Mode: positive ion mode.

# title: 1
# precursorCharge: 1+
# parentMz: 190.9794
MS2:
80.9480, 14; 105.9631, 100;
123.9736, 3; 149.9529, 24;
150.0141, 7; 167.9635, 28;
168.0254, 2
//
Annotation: Reads as inorganic or metal-containing ion. Eluted at 0.6 min.

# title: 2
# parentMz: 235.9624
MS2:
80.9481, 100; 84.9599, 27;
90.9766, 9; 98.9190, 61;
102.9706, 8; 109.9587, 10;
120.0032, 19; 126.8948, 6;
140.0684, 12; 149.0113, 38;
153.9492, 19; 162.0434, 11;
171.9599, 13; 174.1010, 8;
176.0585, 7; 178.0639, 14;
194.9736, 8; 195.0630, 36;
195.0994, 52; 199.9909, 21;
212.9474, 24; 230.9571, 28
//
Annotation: Reads as inorganic or metal-containing ion. This scan alone may not settle the call. Eluted at 0.6 min.

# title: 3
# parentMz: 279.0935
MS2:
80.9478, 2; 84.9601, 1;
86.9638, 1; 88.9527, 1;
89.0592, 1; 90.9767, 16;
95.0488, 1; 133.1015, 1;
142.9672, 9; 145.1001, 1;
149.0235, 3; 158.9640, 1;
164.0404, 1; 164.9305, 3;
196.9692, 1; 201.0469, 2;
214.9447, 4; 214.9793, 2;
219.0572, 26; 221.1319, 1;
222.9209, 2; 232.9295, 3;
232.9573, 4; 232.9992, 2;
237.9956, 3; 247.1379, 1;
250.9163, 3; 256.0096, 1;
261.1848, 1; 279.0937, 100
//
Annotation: Ion formula probably C18H16OP+. This spectrum alone may not be enough to confirm it. Eluted at 0.6 min.

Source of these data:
Source given for the study: environmental samples
Acquired on: Q Exactive
Preparation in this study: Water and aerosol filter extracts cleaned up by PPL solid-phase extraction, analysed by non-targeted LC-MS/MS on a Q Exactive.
Material: aerosol filter extract
Data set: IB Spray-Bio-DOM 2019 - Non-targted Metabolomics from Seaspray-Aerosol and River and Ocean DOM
